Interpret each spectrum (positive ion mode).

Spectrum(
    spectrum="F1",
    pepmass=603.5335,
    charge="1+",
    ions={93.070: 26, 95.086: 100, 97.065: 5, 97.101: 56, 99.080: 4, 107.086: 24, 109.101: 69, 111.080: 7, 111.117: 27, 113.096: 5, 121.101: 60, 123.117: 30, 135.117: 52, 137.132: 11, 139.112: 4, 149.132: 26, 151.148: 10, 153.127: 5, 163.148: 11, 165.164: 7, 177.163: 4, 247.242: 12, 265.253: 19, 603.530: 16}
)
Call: C39H71O4+; most likely C39H72O5 as [M+H-H2O]+. No structure assigned. Likely class: Glycerolipids. Estimated probability 0.88. Observed at 68.8 min.
Peak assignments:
93.070 C7H9+
95.086 C7H11+
97.065 C6H9O+
97.101 C7H13+
99.080 C6H11O+
107.086 C8H11+
109.101 C8H13+
111.080 C7H11O+
111.117 C8H15+
113.096 C7H13O+
121.101 C9H13+
123.117 C9H15+
135.117 C10H15+
137.132 C10H17+
139.112 C9H15O+
149.132 C11H17+
151.148 C11H19+
153.127 C10H17O+
163.148 C12H19+
165.164 C12H21+
177.163 C13H21+
247.242 C18H31+
265.253 C18H33O+
603.530 C39H71O4+ (precursor)

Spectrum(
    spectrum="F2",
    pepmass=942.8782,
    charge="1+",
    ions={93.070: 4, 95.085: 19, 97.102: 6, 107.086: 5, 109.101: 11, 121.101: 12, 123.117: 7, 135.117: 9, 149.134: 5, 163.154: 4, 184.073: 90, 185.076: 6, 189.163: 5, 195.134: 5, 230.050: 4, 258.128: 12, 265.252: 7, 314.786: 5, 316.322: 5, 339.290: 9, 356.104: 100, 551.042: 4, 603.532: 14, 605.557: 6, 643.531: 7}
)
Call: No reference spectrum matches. No formula scored well. By mass alone: 135.117 C10H15+, 123.117 C9H15+, 121.101 C9H13+, 109.101 C8H13+, 107.086 C8H11+, 97.102 C7H13+, 95.085 C7H11+. Observed at 68.8 min.

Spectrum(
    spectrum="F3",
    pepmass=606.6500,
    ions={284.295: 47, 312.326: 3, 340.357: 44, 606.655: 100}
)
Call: Ion formula probably C41H84NO+. Estimated probability 0.67. Observed at 68.9 min.
Candidates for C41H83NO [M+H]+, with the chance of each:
CCCCCCCCCCCCCCCCCCCCCC(=O)NCCCCCCCCCCCCCCCCCCC (in silico), p=0.07
CCCCCCCCCCCCCCCCCCCCCCCNC(=O)CCCCCCCCCCCCCCCCC (in silico), p=0.05
something else, p=0.88
Peak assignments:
284.295 C18H38NO+
312.326 C20H42NO+
340.357 C22H46NO+
606.655 C41H84NO+ (precursor)

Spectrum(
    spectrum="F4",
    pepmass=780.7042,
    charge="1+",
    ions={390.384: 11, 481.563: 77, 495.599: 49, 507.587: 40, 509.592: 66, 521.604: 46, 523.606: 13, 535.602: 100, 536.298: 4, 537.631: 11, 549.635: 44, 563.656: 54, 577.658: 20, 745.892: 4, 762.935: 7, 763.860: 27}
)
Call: Ion formula C48H94NO6+; adduct and structure open. A better scan would help confirm this. Observed at 69.1 min.

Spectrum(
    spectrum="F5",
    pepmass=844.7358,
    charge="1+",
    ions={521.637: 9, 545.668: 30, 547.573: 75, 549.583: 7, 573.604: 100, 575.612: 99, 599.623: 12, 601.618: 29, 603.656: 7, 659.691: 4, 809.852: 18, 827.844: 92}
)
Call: Ion formula C53H98NO6+; adduct and structure open. A better scan would help confirm this. Observed at 69.3 min.

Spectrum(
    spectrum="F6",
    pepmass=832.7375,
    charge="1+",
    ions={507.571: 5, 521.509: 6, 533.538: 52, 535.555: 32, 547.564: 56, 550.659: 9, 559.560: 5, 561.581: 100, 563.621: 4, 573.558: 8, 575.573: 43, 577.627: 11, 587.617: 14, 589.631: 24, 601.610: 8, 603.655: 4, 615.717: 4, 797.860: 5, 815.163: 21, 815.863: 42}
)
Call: Ion formula probably C52H98NO6+. Observed at 69.3 min.

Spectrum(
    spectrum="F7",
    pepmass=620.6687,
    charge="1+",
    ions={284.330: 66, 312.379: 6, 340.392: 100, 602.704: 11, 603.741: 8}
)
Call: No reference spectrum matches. Candidate ion formulas, none certain: C42H86NO+, score 0.42. Observed at 69.4 min.

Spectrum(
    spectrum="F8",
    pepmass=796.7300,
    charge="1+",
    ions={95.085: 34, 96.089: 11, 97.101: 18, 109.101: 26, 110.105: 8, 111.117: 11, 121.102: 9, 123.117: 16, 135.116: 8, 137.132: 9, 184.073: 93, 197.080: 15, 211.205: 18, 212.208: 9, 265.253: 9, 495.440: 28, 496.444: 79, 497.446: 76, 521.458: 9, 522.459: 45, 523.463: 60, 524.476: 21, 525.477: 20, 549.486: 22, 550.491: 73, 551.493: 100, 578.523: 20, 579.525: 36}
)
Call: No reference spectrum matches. No formula scored well. By mass alone: 137.132 C10H17+, 135.116 C10H15+, 123.117 C9H15+, 121.102 C9H13+, 111.117 C8H15+, 109.101 C8H13+, 97.101 C7H13+, 95.085 C7H11+. Observed at 69.5 min.

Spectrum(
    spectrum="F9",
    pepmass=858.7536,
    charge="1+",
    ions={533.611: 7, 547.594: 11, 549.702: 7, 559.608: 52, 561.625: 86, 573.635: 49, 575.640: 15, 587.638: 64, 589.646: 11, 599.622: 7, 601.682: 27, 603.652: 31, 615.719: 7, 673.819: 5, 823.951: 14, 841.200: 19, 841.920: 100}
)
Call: Ion formula probably C54H100NO6+. Observed at 69.5 min.

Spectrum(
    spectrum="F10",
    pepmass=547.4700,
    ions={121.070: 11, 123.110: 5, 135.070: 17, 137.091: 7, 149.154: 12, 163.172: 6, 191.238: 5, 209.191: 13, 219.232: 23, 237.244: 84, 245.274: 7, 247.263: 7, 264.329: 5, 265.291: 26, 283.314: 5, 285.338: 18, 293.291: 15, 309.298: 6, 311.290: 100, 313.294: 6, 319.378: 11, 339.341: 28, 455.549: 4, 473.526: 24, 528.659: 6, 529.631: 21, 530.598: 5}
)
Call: Ion formula C35H63O4+; adduct and structure open. A better scan would help confirm this. Observed at 69.7 min.

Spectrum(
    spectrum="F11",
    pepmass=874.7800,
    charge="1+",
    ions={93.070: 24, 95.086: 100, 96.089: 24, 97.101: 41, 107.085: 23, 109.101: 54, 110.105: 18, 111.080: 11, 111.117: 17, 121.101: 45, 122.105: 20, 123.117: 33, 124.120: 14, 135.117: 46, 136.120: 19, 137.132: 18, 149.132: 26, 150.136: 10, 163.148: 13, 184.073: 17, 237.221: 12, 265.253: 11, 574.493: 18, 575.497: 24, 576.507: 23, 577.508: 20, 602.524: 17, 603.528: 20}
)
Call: Ion formula probably C55H104NO6+. A better scan would help confirm this. Estimated probability 0.86. Observed at 69.7 min.
Peak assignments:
93.070 C7H9+
95.086 C7H11+
97.101 C7H13+
107.085 C8H11+
109.101 C8H13+
111.080 C7H11O+
111.117 C8H15+
121.101 C9H13+
123.117 C9H15+
135.117 C10H15+
137.132 C10H17+
149.132 C11H17+
163.148 C12H19+
184.073 C9H12O4+•
237.221 C16H29O+
265.253 C18H33O+
574.493 C37H66O4+•
577.508 C36H67NO4+•
602.524 C39H70O4+•

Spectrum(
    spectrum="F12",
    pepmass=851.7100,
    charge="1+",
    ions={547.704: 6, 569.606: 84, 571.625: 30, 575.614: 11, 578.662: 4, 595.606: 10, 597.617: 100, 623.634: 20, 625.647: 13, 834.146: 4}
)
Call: C53H96NaO6+; most likely C53H96O6 as [M+Na]+. No structure assigned. Likely class: Glycerolipids. A better scan would help confirm this. Estimated probability 0.90. Observed at 69.8 min.
Peak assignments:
575.614 C40H79O+
597.617 C39H81O3+
623.634 C41H83O3+
625.647 C41H85O3+

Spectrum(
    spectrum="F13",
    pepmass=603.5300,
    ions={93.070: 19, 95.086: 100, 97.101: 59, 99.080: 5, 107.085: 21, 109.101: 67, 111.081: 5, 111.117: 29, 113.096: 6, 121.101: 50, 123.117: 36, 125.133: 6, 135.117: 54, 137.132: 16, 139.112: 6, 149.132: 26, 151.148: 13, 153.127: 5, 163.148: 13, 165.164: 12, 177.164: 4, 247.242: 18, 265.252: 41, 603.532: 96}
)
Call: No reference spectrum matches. No formula scored well. By mass alone: 165.164 C12H21+, 163.148 C12H19+, 151.148 C11H19+, 149.132 C11H17+, 139.112 C9H15O+, 137.132 C10H17+, 135.117 C10H15+, 125.133 C9H17+, 123.117 C9H15+, 121.101 C9H13+, 111.117 C8H15+, 111.081 C7H11O+, 109.101 C8H13+, 107.085 C8H11+, 97.101 C7H13+, 95.086 C7H11+, 93.070 C7H9+. Observed at 69.8 min.

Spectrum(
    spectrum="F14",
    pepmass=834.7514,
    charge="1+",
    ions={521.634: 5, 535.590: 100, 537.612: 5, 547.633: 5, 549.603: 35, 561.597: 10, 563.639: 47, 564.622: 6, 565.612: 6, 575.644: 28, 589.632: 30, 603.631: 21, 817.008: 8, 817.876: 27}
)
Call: Ion formula C52H100NO6+; adduct and structure open. A better scan would help confirm this. Observed at 69.9 min.

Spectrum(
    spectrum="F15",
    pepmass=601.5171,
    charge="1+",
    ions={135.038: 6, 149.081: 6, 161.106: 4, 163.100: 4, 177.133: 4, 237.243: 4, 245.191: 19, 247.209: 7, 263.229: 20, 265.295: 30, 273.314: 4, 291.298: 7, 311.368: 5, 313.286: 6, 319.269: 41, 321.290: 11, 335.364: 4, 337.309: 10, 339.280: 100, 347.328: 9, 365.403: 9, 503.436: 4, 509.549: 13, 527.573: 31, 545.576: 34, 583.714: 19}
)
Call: Ion formula probably C39H69O4+. Much of the strong signal is not assigned to this ion. Observed at 69.9 min.

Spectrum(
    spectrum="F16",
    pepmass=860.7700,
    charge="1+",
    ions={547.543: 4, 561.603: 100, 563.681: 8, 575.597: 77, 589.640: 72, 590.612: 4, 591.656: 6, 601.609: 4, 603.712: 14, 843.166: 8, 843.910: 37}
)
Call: Ion formula probably C54H102NO6+. Observed at 70.0 min.

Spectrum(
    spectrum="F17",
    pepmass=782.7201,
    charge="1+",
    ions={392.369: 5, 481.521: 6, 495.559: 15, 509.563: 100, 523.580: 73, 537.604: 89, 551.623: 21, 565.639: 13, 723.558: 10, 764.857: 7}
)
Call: Ion formula probably C48H96NO6+. Observed at 70.0 min.
Peak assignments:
509.563 C35H73O+
523.580 C36H75O+

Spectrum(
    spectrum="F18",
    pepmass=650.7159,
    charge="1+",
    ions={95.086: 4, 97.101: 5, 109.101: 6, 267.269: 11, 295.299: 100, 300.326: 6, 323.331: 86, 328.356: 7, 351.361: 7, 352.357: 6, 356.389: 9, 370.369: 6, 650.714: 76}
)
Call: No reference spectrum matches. Candidate ion formulas, none certain: C44H92NO+, score 0.51. If C44H92NO+: assigned ions: 356.389 C23H50NO+, 351.361 C24H47O+, 328.356 C21H46NO+, 323.331 C22H43O+, 300.326 C19H42NO+, 295.299 C20H39O+, 267.269 C18H35O+, 109.101 C8H13+, 97.101 C7H13+, 95.086 C7H11+. Observed at 70.1 min.

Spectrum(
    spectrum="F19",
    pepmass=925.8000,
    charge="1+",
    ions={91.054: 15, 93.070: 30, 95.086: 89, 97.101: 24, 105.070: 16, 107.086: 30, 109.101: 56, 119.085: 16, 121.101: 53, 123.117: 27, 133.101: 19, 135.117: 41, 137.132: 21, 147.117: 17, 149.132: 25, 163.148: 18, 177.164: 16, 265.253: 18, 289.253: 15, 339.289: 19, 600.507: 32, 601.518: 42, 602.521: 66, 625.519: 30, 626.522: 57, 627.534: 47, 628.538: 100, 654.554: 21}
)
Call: Ion formula probably C59H106NO6+. What was isolated is the M+1 isotope of that ion. Estimated probability 0.81. Observed at 70.1 min.

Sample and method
Organism or sample type: Homo sapiens
Instrument: LTQ Orbitrap Velos
Material: primary human airway epithelial cells
Treatment: icMERS-CoV infection
Method: lipidomics, positive mode, LC-MS/MS, LTQ Orbitrap Velos
Extract: MPLEx chloroform/methanol, lipid phase
Time: 12 h
Dataset: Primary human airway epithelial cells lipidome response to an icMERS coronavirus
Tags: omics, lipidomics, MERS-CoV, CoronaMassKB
